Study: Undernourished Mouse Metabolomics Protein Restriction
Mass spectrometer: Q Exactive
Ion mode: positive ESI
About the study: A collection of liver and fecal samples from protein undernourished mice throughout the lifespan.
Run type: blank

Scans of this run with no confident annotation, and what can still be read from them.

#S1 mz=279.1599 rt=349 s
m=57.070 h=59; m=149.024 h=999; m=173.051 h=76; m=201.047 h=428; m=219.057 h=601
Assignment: [M+H]+ of C16H22O4; a weak lead is Dibutyl phthalate, CCCCOC(=O)c1ccccc1C(=O)OCCCC or something close to it.

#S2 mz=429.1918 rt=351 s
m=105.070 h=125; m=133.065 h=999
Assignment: Tentative composition C24H29O7+.
Peaks:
- 105.070: C8H9+
- 133.065: C9H9O+

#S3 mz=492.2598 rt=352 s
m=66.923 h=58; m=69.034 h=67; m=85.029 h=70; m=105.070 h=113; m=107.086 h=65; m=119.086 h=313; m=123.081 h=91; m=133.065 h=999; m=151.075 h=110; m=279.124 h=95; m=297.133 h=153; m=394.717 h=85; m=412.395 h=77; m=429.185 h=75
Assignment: Low-mass fragments fit 107.086 C8H11+, 105.070 C8H9+, 85.029 C4H5O2+. Tentative formulas, best first: C26H38NO8+ (79% of fragment height); C24H39NNaO8+ (84% of fragment height). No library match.

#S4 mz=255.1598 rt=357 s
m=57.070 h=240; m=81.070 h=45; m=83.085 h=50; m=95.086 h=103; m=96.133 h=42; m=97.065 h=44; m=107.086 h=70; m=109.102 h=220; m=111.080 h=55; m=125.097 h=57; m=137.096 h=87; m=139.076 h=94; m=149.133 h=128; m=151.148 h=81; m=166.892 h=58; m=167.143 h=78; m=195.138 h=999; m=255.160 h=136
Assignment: C14H23O4+; most likely C14H22O4 as [M+H]+. No structure assigned.
Peaks:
- 57.070: C4H9+
- 81.070: C6H9+
- 83.085: C6H11+
- 95.086: C7H11+
- 97.065: C6H9O+
- 107.086: C8H11+
- 109.102: C8H13+
- 111.080: C7H11O+
- 125.097: C8H13O+
- 137.096: C9H13O+
- 139.076: C8H11O2+
- 149.133: C11H17+
- 151.148: C11H19+
- 167.143: C11H19O+ (loss of C3H4O3)
- 195.138: C12H19O2+ (loss of C2H4O2)
- 255.160: precursor

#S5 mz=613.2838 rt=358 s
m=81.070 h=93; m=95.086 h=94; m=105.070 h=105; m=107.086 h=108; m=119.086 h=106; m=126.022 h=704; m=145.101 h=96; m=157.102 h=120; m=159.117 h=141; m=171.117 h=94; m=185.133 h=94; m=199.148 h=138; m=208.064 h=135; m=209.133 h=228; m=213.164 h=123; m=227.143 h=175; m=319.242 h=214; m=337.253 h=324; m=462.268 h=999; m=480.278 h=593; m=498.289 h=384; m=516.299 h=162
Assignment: [M+NH4]+ of C26H45NO10S2; a weak lead is 3-Sulfocholyltaurine, CC(CCC(=O)NCCS(=O)(=O)O)C1CCC2C3C(O)CC4CC(OS(=O)(=O)O)CCC4(C)C3CC(O)C12C or something close to it. Class: Steroids and steroid derivatives.
Peaks:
- 81.070: C6H9+
- 95.086: C7H11+
- 105.070: C8H9+
- 107.086: C8H11+
- 119.086: C9H11+
- 126.022: C2H8NO3S+
- 145.101: C11H13+
- 157.102: C12H13+
- 159.117: C12H15+
- 171.117: C13H15+
- 185.133: C14H17+
- 199.148: C15H19+
- 208.064: C7H14NO4S+
- 213.164: C16H21+
- 227.143: C16H19O+
- 498.289: C23H48NO6S2+
- 516.299: C26H46NO7S+ (loss of H3NO3S)
Possible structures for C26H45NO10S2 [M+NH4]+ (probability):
- 3-Sulfocholyltaurine, CC(CCC(=O)NCCS(=O)(=O)O)C1CCC2C3C(O)CC4CC(OS(=O)(=O)O)CCC4(C)C3CC(O)C12C: 26%
- CC(CCC(=O)NCCS(=O)(=O)O)C1CCC2C3C(OS(=O)(=O)O)CC4CC(O)CCC4(C)C3CC(O)C12C: 16%
- none of these: 58%

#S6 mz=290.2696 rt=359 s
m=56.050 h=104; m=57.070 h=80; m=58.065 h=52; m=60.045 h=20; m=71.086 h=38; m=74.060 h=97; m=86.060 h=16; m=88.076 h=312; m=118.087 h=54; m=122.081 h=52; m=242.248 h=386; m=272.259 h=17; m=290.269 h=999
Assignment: C16H36NO3+; most likely C16H35NO3 as [M+H]+. No structure assigned. Class: Organonitrogen compounds.
Peaks:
- 56.050: C3H6N+
- 57.070: C4H9+
- 58.065: C3H8N+
- 60.045: C2H6NO+
- 71.086: C5H11+
- 74.060: C3H8NO+
- 86.060: C4H8NO+
- 88.076: C4H10NO+
- 118.087: C5H12NO2+
- 122.081: C4H12NO3+
- 242.248: C15H32NO+ (loss of CH4O2)
- 272.259: C16H34NO2+ (loss of H2O)
- 290.269: precursor
Possible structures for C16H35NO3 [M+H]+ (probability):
- N,N-bis(2-hydroxyethyl)dodecan-1-amine oxide, CCCCCCCCCCCC[N+]([O-])(CCO)CCO: 49%
- none of these: 51%

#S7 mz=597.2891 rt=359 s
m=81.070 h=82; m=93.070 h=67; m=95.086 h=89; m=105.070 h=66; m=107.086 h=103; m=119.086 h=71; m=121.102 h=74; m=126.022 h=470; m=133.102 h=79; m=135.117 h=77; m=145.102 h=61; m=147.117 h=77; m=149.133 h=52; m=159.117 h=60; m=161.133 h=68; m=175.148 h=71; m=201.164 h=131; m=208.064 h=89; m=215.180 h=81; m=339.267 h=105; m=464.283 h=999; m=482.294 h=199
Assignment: Likely Taurochenodeoxycholic acid 3-sulfate, CC(CCC(=O)NCCS(=O)(=O)O)C1CCC2C3C(O)CC4CC(OS(=O)(=O)O)CCC4(C)C3CCC12C or a close isomer (C26H45NO9S2, [M+NH4]+). Class: Steroids and steroid derivatives.
Peaks:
- 81.070: C6H9+
- 93.070: C7H9+
- 95.086: C7H11+
- 105.070: C8H9+
- 107.086: C8H11+
- 119.086: C9H11+
- 121.102: C9H13+
- 126.022: C2H8NO3S+
- 133.102: C10H13+
- 135.117: C10H15+
- 145.102: C11H13+
- 147.117: C11H15+
- 149.133: C11H17+
- 159.117: C12H15+
- 161.133: C12H17+
- 175.148: C13H19+
- 201.164: C15H21+
- 208.064: C7H14NO4S+
- 215.180: C16H23+
- 482.294: C23H48NO5S2+
Possible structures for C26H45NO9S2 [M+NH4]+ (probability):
- Taurochenodeoxycholic acid 3-sulfate, CC(CCC(=O)NCCS(=O)(=O)O)C1CCC2C3C(O)CC4CC(OS(=O)(=O)O)CCC4(C)C3CCC12C: 37%
- Taurochenodeoxycholic acid 7-sulfate, CC(CCC(=O)NCCS(=O)(=O)O)C1CCC2C3C(OS(=O)(=O)O)CC4CC(O)CCC4(C)C3CCC12C: 12%
- taurodeoxycholic acid 3-sulfate, CC(CCC(=O)NCCS(=O)(=O)O)C1CCC2C3CCC4CC(OS(=O)(=O)O)CCC4(C)C3CC(O)C12C: 9%
- none of these: 42%

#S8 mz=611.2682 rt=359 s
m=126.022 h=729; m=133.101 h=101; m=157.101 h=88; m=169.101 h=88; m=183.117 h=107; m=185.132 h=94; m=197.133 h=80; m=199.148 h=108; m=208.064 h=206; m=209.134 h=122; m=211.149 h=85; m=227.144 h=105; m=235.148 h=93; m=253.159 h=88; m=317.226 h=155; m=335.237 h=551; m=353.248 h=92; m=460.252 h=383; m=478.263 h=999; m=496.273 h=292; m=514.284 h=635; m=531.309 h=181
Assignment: C26H47N2O10S2+; most likely C26H43NO10S2 as [M+NH4]+. No structure assigned.
Peaks:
- 126.022: C2H8NO3S+
- 133.101: C10H13+
- 157.101: C12H13+
- 169.101: C13H13+
- 183.117: C14H15+
- 185.132: C14H17+
- 197.133: C15H17+
- 199.148: C15H19+
- 208.064: C7H14NO4S+
- 211.149: C16H19+
- 227.144: C16H19O+
- 496.273: C23H46NO6S2+
- 514.284: C26H44NO7S+ (loss of H3NO3S)
- 531.309: C26H47N2O7S+ (loss of SO3)
Possible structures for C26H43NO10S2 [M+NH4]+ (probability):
- CC(CCC(=O)NCCS(=O)(=O)O)C1CCC2C3C(=O)CC4CC(OS(=O)(=O)O)CCC4(C)C3CC(O)C12C (in silico): 6%
- CC(CCC(=O)NCCS(=O)(=O)O)C1CCC2C3C(OS(=O)(=O)O)CC4CC(=O)CCC4(C)C3CC(O)C12C (in silico): 4%
- none of these: 90%
